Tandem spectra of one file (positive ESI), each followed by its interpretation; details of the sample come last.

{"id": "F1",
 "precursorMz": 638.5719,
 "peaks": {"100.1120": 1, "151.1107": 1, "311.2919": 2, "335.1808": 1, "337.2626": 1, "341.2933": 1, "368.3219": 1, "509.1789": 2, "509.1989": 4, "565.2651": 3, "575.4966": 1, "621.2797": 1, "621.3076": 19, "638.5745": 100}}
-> The ion is C39H76NO5+. A better scan would help confirm this. RT = 452 s

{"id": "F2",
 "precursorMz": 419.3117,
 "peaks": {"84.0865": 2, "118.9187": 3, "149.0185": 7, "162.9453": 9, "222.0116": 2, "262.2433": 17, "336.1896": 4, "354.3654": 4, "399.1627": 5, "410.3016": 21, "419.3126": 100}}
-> Tentative composition C24H44NaO4+. A better scan would help confirm this. RT = 454 s

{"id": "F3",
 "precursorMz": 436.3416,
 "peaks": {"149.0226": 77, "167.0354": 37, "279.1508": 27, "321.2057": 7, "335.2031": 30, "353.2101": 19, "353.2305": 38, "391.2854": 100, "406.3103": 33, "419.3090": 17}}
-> Tentatively Diisononyl phthalate, CC(C)CCCCCCOC(=O)c1ccccc1C(=O)OCCCCCCC(C)C or a related isomer (C26H42O4, [M+NH4]+). (p = 0.53). RT = 454 s.
Ranked candidates for C26H42O4 [M+NH4]+: Diisononyl phthalate, CC(C)CCCCCCOC(=O)c1ccccc1C(=O)OCCCCCCC(C)C, p=46% | Dinonyl phthalate, CCCCCCCCCOC(=O)c1ccccc1C(=O)OCCCCCCCCC, p=5% | Octyl decyl phthalate, CCCCCCCCCCOC(=O)c1ccccc1C(=O)OCCCCCCCC, p=5% | 2-octadecoxycarbonylbenzoic acid, CCCCCCCCCCCCCCCCCCOC(=O)c1ccccc1C(=O)O, p=3% | not listed, p=41%
Annotated peaks: 406.3103: C25H42O4+• | 391.2854: C24H39O4+ (loss of C2H7N) | 321.2057: C19H29O4+ (loss of C7H17N) | 149.0226: C8H5O3+

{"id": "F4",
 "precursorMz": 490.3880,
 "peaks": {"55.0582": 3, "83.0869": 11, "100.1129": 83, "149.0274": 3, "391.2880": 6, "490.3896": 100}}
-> Likely formula C30H51NO4 ([M+H]+, ion C30H52NO4+). (p = 0.87). RT = 454 s.
Annotated peaks: 490.3896: precursor | 100.1129: C6H14N+

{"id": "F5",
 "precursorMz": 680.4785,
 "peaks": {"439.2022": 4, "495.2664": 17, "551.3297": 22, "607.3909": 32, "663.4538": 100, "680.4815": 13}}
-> [M+NH4]+ of C42H63O4P, probably Tris(2,4-di-tert-butylphenyl)phosphate, CC(C)(C)c1ccc(OP(=O)(Oc2ccc(C(C)(C)C)cc2C(C)(C)C)Oc2ccc(C(C)(C)C)cc2C(C)(C)C)c(C(C)(C)C)c1. Likely class: Organic phosphoric acids and derivatives. (p = 0.73). RT = 455 s.
Ranked candidates for C42H63O4P [M+NH4]+: Tris(2,4-di-tert-butylphenyl)phosphate, CC(C)(C)c1ccc(OP(=O)(Oc2ccc(C(C)(C)C)cc2C(C)(C)C)Oc2ccc(C(C)(C)C)cc2C(C)(C)C)c(C(C)(C)C)c1, p=73% | tris(3,5-ditert-butylphenyl) phosphate, CC(C)(C)c1cc(OP(=O)(Oc2cc(C(C)(C)C)cc(C(C)(C)C)c2)Oc2cc(C(C)(C)C)cc(C(C)(C)C)c2)cc(C(C)(C)C)c1, p=4% | not listed, p=23%
Annotated peaks: 680.4815: precursor | 663.4538: C42H64O4P+ (loss of NH3) | 607.3909: C38H56O4P+ (loss of C4H11N) | 551.3297: C34H48O4P+ (loss of C8H19N) | 495.2664: C30H40O4P+ (loss of C12H27N) | 439.2022: C26H32O4P+

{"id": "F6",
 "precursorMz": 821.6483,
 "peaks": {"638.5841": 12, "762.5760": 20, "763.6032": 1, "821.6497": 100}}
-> Likely the lipid SM 41:2;O2 (C46H91N2O6P, [M+Na]+). (p = 0.88). RT = 455 s.
Annotated peaks: 821.6497: precursor | 763.6032: C44H85NaO6P+ (loss of C2H6N2) | 762.5760: C43H82NNaO6P+ (loss of C3H9N)

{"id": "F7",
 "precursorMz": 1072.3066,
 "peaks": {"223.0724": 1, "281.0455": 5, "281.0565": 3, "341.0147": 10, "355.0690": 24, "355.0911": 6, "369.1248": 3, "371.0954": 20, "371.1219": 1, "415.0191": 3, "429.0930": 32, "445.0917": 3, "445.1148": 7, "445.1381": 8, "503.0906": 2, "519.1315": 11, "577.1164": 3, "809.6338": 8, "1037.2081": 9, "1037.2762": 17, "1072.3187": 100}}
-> Likely siloxane background ion. A better scan would help confirm this. (p = 0.93). RT = 458 s

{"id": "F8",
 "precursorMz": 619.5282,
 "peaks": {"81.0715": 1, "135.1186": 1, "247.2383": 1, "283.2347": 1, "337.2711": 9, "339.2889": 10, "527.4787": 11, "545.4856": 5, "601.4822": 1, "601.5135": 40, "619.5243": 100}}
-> Formula candidates: C34H71N2O7+ (67% of fragment height). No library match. RT = 459 s

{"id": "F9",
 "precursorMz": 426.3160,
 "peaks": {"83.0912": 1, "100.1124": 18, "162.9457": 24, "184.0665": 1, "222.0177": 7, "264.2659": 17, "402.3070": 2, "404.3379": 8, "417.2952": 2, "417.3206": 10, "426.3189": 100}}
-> Mass differences fit C6H10O5 to 264.2659. Low-mass fragments fit 100.1124 C6H14N+. No formula scored well. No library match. RT = 461 s

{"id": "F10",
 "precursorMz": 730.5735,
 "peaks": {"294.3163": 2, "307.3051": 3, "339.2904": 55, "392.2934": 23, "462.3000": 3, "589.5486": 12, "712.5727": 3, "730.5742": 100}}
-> A weak lead: PE O-36:2, C41H80NO7P, [M+H]+. (p = 0.55). RT = 461 s.
Annotated peaks: 730.5742: precursor | 462.3000: C23H45NO6P+ | 339.2904: C21H39O3+

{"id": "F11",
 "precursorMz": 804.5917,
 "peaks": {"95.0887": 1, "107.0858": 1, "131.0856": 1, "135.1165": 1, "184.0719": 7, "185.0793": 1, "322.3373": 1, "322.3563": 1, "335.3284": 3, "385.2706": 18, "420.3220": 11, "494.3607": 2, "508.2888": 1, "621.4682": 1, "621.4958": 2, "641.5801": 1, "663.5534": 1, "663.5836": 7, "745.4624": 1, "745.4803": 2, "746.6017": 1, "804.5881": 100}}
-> Tentative composition C47H83NO7P+. Likely class: Glycerophospholipids. A better scan would help confirm this. (p = 0.81). RT = 462 s.
Annotated peaks: 804.5881: precursor | 663.5836: C42H80O3P+ (loss of C5H3NO4) | 621.4682: C37H66O5P+ (loss of C10H17NO2) | 420.3220: C22H47NO4P+ | 385.2706: C18H42O6P+ | 131.0856: C10H11+

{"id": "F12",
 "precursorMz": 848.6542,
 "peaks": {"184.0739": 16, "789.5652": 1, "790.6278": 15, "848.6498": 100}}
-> Tentative composition C50H91NO7P+. (p = 0.65). RT = 463 s.
Annotated peaks: 848.6498: precursor | 790.6278: C48H87O6P+• | 184.0739: C5H15NO4P+

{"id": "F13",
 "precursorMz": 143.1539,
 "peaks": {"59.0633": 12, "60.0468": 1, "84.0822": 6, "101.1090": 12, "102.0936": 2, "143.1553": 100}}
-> Tentative composition C8H19N2+. A better scan would help confirm this. RT = 467 s

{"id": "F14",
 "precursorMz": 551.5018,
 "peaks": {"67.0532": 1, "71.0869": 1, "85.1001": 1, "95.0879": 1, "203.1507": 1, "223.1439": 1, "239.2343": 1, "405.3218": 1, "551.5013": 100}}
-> Tentative composition C35H67O4+. A better scan would help confirm this. RT = 472 s

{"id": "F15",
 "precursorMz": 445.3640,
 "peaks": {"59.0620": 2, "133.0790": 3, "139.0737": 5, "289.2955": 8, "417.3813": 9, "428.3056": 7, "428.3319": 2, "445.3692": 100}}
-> Tentative composition C29H49O3+. A better scan would help confirm this. RT = 474 s

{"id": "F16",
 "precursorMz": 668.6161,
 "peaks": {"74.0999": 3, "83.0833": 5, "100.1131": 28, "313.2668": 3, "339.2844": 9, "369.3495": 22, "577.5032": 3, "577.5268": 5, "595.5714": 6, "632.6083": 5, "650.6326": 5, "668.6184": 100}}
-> Tentative composition C41H82NO5+. A better scan would help confirm this. RT = 475 s

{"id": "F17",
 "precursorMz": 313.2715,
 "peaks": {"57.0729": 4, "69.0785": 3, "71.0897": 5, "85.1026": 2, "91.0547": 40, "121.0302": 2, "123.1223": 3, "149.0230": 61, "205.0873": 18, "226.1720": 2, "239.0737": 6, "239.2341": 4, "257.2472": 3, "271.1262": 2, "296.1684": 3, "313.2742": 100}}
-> Tentative composition C19H37O3+. May be an in-source fragment. RT = 476 s

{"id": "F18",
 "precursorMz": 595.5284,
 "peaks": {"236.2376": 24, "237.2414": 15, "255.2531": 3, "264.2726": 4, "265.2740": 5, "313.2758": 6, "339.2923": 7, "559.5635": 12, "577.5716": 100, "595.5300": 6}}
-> Tentative composition C37H71O5+. Much of the strong signal is not assigned to this ion. RT = 477 s

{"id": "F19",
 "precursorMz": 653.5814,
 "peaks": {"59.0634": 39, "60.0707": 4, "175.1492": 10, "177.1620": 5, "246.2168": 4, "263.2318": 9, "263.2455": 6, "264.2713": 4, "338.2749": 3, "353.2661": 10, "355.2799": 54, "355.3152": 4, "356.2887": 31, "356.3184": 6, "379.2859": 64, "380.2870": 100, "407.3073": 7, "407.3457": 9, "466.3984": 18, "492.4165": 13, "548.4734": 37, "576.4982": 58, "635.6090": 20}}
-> Tentative composition C39H77N2O5+. A better scan would help confirm this. RT = 478 s

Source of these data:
Source: Homo sapiens
Study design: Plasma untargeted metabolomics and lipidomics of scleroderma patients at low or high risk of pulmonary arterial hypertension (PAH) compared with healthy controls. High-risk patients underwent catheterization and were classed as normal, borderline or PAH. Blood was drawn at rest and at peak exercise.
Clinical group: healthy control
Method: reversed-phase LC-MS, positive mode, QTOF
Material: plasma
Treatment: rest
Study: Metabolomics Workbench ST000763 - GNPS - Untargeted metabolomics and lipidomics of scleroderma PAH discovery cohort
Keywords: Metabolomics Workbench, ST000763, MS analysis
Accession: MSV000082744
